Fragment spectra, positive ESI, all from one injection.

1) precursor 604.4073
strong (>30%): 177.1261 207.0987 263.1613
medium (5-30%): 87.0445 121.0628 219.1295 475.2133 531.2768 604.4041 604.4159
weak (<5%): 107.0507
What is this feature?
Best ion formula, uncertain: C32H54N5O6+. The call may need more than this one scan. RT = 13.1 min.
Peak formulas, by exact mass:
604.4041: precursor
263.1613: C11H23N2O5+
207.0987: C7H15N2O5+
177.1261: C10H15N3+•
87.0445: C4H7O2+

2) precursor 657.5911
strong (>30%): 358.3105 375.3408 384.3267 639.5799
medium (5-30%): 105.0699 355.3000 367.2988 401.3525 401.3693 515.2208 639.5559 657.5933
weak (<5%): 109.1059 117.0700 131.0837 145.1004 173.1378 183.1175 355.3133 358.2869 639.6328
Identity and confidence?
C42H77N2O3+; most likely C42H76N2O3 as [M+H]+. No structure assigned. Class: Fatty Acyls. RT = 12.5 min.
Peak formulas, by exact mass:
657.5933: precursor
639.5799: C42H75N2O2+ (loss of H2O)
639.5559: C42H73NO3+•
401.3525: C26H45N2O+
384.3267: C26H42NO+
358.3105: C24H40NO+
355.3000: C25H39O+
117.0700: C9H9+
105.0699: C8H9+

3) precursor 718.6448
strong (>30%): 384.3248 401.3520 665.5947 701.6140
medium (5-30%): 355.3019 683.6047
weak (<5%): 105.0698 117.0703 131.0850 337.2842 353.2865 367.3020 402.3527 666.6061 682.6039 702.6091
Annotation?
C44H84N3O4+; most likely C44H80N2O4 as [M+NH4]+. No structure assigned. RT = 12.5 min.
Structure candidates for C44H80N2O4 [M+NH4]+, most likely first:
CCCCCCC(O)CCCCCCCCCCC(=O)NCc1cccc(CNC(=O)CCCCCCCCCCC(O)CCCCCC)c1, p=0.30
CCCCCCC(O)CCCCCCCCCCC(=O)NCc1ccc(CNC(=O)CCCCCCCCCCC(O)CCCCCC)cc1, p=0.08
none of these, p=0.62
Peak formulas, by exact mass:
665.5947: C44H77N2O2+ (loss of 2 H2O + NH3)
401.3520: C26H45N2O+
355.3019: C25H39O+

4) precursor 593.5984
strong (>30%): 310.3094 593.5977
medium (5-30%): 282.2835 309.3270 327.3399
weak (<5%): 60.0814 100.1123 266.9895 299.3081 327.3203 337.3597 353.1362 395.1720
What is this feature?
Likely CCCCCCCCCCCCCCCCCC(=O)NCCNC(=O)CCCCCCCCCCCCCCCCC or a close isomer (C38H76N2O2, [M+H]+). Class: Fatty Acyls. RT = 12.8 min.
Structure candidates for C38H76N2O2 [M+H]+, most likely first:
CCCCCCCCCCCCCCCCCC(=O)NCCNC(=O)CCCCCCCCCCCCCCCCC, p=0.74
none of these, p=0.26
Peak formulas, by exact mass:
593.5977: precursor
310.3094: C20H40NO+
309.3270: C20H41N2+

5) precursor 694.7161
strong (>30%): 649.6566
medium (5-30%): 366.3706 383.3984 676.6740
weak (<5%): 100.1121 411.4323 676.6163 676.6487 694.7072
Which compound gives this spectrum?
Reads as inorganic or metal-containing ion. This scan alone may not settle the call. RT = 12.5 min

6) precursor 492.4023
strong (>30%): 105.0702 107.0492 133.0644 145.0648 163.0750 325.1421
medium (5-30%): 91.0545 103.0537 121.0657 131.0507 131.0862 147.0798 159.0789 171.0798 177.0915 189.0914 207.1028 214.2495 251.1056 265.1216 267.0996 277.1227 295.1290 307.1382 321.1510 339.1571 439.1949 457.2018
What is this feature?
Small ions: 131.0862 C10H11+, 121.0657 C8H9O+, 105.0702 C8H9+, 103.0537 C8H7+, 91.0545 C7H7+. Tentative formulas, best first: C30H54NO4+, score 0.18. RT = 12.6 min

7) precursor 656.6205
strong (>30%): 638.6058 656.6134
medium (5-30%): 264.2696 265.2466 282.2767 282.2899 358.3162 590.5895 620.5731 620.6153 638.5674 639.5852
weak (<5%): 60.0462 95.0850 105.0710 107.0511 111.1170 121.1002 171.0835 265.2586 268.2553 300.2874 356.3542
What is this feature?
Tentative formulas, best first: C40H82NO5+, score 0.64. The first would be C40H78O5 as [M+NH4]+. If C40H82NO5+: main product ions: 638.6058 C40H80NO4+, 590.5895 C39H76NO2+, 356.3542 C22H46NO2+, 264.2696 C18H34N+. RT = 12.7 min

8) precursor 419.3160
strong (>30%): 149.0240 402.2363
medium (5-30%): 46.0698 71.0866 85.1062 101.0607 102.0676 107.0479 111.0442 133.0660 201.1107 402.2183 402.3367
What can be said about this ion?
C26H43O4+; most likely C26H42O4 as [M+H]+. No structure assigned. Class: Benzene and substituted derivatives. RT = 12.6 min.
Peak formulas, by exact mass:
149.0240: C8H5O3+
133.0660: C9H9O+
111.0442: C6H7O2+
101.0607: C5H9O2+
71.0866: C5H11+

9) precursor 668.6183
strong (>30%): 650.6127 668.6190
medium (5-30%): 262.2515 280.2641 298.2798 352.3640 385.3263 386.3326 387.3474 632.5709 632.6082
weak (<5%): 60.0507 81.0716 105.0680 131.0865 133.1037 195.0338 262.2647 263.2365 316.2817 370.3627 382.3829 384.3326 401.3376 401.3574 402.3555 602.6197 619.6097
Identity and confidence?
C41H82NO5+; most likely C41H81NO5 as [M+H]+. No structure assigned. Class: Sphingolipids. This scan alone may not settle the call. RT = 12.6 min.
Peak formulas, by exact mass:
668.6190: precursor
650.6127: C41H80NO4+ (loss of H2O)
387.3474: C23H47O4+
280.2641: C18H34NO+
263.2365: C18H31O+

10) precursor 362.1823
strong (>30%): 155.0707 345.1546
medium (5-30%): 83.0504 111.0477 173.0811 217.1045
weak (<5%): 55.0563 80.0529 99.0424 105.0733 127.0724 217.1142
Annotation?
Tentatively 1,4,11,14-tetraoxacycloicosane-5,10,15,20-tetrone, O=C1CCCCC(=O)OCCOC(=O)CCCCC(=O)OCCO1 (C16H24O8, [M+NH4]+). Class: Carboxylic acids and derivatives. RT = 12.7 min.
Structure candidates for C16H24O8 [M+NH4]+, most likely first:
1,4,11,14-tetraoxacycloicosane-5,10,15,20-tetrone, O=C1CCCCC(=O)OCCOC(=O)CCCCC(=O)OCCO1, p=0.54
1,6,11,16-tetraoxacycloicosane-2,5,12,15-tetrone, O=C1CCC(=O)OCCCCOC(=O)CCC(=O)OCCCCO1, p=0.03
none of these, p=0.43
Peak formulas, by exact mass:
345.1546: C16H25O8+ (loss of NH3)
173.0811: C8H13O4+
155.0707: C8H11O3+

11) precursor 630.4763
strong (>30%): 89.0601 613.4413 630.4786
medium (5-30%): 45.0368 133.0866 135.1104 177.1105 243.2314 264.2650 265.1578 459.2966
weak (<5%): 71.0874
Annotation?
Best ion formula, uncertain: C31H68NO11+. RT = 12.6 min

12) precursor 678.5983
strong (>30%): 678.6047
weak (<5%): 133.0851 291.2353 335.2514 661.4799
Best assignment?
Best ion formula, uncertain: C40H81NNaO5+. Another ion of the same compound would help confirm this. RT = 12.7 min

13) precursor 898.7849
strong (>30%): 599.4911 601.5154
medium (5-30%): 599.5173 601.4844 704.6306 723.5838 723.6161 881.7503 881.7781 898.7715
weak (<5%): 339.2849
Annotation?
Composition C57H104NO6+; not identified further. This scan alone may not settle the call. RT = 12.7 min

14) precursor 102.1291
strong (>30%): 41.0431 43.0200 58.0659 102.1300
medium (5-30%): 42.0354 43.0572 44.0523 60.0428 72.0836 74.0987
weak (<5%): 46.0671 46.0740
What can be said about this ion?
C6H16N+; most likely C6H15N as [M+H]+. No structure assigned. Some main peaks are unassigned, so the spectrum may be mixed. RT = 12.7 min

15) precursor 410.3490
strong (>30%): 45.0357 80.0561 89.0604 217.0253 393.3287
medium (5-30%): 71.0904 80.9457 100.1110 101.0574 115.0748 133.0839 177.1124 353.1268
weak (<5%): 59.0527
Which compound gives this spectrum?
Composition C21H48NO6+; not identified further. This scan alone may not settle the call. RT = 12.6 min

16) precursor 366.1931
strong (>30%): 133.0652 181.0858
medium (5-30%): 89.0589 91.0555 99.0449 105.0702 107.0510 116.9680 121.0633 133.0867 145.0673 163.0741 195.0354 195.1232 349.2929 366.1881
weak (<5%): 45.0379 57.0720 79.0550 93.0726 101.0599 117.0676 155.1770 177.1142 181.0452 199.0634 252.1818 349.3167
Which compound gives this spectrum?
Small ions: 133.0867 C6H13O3+, 105.0702 C8H9+, 99.0449 C5H7O2+, 89.0589 C4H9O2+. RT = 12.6 min

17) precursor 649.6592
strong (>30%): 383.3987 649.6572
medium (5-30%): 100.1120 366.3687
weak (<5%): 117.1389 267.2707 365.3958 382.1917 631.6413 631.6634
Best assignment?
Tentatively N-[6-(octadecanoylamino)hexyl]octadecanamide, CCCCCCCCCCCCCCCCCC(=O)NCCCCCCNC(=O)CCCCCCCCCCCCCCCCC or a related isomer (C42H84N2O2, [M+H]+). Class: Fatty Acyls. RT = 12.5 min.
Structure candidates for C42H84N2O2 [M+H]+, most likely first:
N-[6-(octadecanoylamino)hexyl]octadecanamide, CCCCCCCCCCCCCCCCCC(=O)NCCCCCCNC(=O)CCCCCCCCCCCCCCCCC, p=0.63
none of these, p=0.37
Peak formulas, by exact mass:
649.6572: precursor
383.3987: C24H51N2O+
100.1120: C6H14N+

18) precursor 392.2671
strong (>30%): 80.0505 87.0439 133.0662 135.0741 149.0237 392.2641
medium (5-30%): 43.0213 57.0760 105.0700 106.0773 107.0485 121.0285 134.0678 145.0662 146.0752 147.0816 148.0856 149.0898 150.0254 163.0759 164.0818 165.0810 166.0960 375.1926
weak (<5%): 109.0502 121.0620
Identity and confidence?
Small ions: 105.0700 C8H9+, 87.0439 C4H7O2+, 80.0505 C5H6N+. RT = 12.7 min

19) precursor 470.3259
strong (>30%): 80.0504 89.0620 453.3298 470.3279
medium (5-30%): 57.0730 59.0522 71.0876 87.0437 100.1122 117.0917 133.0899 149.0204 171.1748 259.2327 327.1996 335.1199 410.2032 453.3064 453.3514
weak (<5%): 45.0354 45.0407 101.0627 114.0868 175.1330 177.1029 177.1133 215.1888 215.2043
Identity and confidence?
Best ion formula, uncertain: C29H44NO4+. RT = 12.8 min

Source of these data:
Source given for the study: unidentified soil organisms
Instrument: TripleTOF 5600
Sample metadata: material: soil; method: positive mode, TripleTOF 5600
Title: Nitrogen deposition soil samples
Accession: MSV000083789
